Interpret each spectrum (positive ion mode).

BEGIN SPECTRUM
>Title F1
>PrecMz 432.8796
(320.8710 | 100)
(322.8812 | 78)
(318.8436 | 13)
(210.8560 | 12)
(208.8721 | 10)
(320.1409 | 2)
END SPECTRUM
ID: Reads as inorganic or metal-containing ion. This scan alone may not settle the call. Estimated probability 0.78. RT = 5 s

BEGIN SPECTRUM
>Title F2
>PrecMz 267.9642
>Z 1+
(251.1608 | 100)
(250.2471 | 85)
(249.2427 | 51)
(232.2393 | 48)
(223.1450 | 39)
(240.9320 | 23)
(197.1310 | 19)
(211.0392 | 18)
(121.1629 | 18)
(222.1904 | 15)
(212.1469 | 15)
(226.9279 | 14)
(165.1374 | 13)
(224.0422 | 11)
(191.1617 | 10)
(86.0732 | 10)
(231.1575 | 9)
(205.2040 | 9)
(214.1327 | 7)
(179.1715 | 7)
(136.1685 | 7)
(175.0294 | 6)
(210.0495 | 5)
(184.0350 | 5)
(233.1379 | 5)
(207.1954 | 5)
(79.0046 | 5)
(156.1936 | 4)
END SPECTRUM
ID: Reads as inorganic or metal-containing ion. This scan alone may not settle the call. Estimated probability 0.78. RT = 12 s

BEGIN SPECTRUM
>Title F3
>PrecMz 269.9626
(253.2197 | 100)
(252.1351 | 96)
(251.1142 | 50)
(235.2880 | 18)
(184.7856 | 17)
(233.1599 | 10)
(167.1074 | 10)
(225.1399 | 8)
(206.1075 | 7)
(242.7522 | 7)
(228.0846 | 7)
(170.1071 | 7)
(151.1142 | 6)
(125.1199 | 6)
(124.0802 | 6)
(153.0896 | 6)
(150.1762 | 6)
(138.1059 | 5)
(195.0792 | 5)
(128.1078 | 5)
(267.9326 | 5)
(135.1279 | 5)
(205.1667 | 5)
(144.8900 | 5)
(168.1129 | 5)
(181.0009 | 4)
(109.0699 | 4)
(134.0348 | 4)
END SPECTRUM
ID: Reads as inorganic or metal-containing ion. This scan alone may not settle the call. Estimated probability 0.78. RT = 14 s

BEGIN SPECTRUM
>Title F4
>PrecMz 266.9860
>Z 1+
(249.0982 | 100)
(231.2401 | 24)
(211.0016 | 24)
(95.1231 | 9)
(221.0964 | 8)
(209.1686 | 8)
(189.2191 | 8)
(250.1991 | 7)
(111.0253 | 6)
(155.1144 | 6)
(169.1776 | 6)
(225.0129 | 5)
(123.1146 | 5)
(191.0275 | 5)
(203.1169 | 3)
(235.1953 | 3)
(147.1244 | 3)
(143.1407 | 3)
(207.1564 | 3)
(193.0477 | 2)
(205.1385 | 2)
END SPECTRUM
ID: Reads as inorganic or metal-containing ion. This scan alone may not settle the call. Estimated probability 0.78. RT = 20 s

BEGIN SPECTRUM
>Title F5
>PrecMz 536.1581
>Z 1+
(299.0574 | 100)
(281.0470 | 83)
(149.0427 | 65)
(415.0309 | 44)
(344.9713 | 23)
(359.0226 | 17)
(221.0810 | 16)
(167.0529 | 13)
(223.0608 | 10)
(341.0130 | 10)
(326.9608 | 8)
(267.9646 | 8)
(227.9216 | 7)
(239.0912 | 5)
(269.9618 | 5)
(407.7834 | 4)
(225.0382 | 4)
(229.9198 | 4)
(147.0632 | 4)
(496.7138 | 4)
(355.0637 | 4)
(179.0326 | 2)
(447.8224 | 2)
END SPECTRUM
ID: Reads as siloxane background ion. Estimated probability 0.95. RT = 25 s

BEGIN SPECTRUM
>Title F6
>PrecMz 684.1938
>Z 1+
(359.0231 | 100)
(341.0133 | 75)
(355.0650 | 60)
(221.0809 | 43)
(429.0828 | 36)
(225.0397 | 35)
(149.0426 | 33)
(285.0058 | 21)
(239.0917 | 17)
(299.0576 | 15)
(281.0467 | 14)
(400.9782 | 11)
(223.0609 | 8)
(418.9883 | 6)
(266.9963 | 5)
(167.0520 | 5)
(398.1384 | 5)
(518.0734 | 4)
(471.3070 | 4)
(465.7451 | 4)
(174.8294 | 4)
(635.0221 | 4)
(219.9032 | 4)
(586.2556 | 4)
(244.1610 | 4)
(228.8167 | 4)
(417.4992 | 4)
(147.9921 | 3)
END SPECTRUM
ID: Reads as siloxane background ion. Estimated probability 0.95. RT = 34 s

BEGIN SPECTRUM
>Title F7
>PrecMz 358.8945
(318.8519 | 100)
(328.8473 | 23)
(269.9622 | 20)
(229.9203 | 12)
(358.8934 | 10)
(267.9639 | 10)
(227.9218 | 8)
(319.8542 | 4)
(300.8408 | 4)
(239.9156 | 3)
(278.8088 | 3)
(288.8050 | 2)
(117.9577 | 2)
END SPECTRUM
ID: Reads as inorganic or metal-containing ion. Estimated probability 0.80. RT = 42 s

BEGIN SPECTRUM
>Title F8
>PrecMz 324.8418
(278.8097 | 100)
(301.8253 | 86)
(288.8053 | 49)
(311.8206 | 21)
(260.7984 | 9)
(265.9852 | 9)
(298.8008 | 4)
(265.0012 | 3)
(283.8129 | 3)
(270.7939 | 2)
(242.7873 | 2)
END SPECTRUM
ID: Reads as inorganic or metal-containing ion. Estimated probability 0.80. RT = 47 s

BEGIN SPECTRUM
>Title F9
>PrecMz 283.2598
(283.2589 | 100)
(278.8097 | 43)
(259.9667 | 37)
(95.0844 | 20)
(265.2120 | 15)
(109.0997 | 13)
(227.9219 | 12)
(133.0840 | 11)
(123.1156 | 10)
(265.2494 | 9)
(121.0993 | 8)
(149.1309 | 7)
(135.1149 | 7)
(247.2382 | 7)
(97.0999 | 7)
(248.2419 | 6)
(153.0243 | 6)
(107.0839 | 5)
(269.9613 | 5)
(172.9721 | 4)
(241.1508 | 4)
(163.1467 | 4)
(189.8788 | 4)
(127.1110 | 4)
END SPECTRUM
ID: Mass differences fit H2O to 265.2494, 2 H2O to 247.2382. No formula scored well. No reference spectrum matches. RT = 50 s

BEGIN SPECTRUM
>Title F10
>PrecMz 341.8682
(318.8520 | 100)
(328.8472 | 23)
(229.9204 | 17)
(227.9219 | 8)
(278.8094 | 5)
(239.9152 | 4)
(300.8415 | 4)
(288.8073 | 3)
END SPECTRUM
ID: Reads as inorganic or metal-containing ion. Estimated probability 0.80. RT = 52 s

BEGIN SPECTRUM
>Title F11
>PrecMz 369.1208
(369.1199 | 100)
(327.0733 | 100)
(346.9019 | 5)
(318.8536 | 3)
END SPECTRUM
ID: Mass differences fit C3H6 to 327.0733. Candidate ion formulas, none certain: C12H28NaO7P2+ 0.10; C14H25O9S+ 0.09. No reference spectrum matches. RT = 61 s

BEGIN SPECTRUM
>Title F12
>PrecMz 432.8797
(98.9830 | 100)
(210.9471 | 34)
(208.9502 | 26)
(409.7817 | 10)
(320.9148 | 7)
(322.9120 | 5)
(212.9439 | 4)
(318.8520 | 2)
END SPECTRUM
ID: Reads as inorganic or metal-containing ion. Estimated probability 0.80. RT = 67 s

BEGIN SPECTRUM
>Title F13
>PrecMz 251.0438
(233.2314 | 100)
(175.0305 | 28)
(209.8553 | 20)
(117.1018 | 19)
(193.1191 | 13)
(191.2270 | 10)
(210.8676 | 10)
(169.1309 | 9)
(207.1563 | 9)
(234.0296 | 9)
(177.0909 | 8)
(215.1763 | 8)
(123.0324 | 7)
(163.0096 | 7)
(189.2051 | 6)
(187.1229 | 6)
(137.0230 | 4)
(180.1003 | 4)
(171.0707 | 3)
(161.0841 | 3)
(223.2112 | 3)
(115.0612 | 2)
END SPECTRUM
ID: Reads as inorganic or metal-containing ion. This scan alone may not settle the call. Estimated probability 0.78. RT = 71 s

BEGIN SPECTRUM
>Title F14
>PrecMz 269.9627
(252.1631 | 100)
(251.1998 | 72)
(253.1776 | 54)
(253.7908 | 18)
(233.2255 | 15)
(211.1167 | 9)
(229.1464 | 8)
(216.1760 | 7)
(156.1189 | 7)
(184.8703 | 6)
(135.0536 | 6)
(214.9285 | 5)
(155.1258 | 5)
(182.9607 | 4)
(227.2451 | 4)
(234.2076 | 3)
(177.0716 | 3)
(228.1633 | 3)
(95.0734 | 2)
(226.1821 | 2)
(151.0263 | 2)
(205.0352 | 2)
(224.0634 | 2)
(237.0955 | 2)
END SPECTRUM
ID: Reads as inorganic or metal-containing ion. This scan alone may not settle the call. Estimated probability 0.78. RT = 77 s

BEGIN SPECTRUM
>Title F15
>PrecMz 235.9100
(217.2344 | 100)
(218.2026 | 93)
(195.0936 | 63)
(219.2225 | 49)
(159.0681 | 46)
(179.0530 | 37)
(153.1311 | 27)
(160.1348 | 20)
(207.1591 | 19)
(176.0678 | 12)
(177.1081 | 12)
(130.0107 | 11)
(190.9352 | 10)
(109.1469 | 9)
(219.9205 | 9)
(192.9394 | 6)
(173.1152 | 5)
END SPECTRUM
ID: Reads as inorganic or metal-containing ion. This scan alone may not settle the call. Estimated probability 0.78. RT = 80 s

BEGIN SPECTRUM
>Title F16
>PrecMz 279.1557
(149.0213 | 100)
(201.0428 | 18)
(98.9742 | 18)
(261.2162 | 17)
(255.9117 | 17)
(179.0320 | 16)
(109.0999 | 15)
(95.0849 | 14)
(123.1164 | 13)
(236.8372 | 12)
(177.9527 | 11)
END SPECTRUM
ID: Low-mass fragments fit 123.1164 C9H15+, 95.0849 C7H11+. No formula scored well. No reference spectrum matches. RT = 82 s

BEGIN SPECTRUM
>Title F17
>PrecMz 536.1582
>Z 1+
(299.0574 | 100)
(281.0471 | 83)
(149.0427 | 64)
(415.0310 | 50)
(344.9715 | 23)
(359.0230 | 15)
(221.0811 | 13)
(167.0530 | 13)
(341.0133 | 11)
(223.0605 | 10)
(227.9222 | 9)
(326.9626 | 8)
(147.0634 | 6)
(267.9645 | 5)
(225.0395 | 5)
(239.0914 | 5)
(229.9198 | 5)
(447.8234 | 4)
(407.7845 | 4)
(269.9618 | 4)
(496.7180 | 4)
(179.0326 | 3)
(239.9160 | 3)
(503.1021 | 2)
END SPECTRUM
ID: Reads as siloxane background ion. Estimated probability 0.95. RT = 85 s

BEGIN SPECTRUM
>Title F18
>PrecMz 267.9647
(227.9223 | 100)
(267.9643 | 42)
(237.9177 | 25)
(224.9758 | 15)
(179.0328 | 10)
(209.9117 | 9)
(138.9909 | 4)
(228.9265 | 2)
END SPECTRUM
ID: Reads as inorganic or metal-containing ion. Estimated probability 0.80. RT = 86 s

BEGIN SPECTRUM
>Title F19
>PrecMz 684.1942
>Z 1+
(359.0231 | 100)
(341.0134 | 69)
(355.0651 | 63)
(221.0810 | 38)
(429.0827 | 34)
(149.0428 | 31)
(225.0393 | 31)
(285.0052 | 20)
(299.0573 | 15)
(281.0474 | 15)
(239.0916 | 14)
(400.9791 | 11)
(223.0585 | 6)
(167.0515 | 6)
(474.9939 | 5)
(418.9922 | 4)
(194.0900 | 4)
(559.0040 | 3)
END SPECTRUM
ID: Reads as siloxane background ion. Estimated probability 0.95. RT = 94 s

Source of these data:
Source: Homo sapiens
MS platform: LTQ Orbitrap Velos
Run details: time: 48 h; extract: MPLEx chloroform/methanol, organic phase (lipids); method: lipidomics LC-MS/MS, positive mode, C18 column, LTQ Orbitrap Velos; material: cultured lung cells, lipid extract; strain: Calu-3; treatment: mock infection
Title: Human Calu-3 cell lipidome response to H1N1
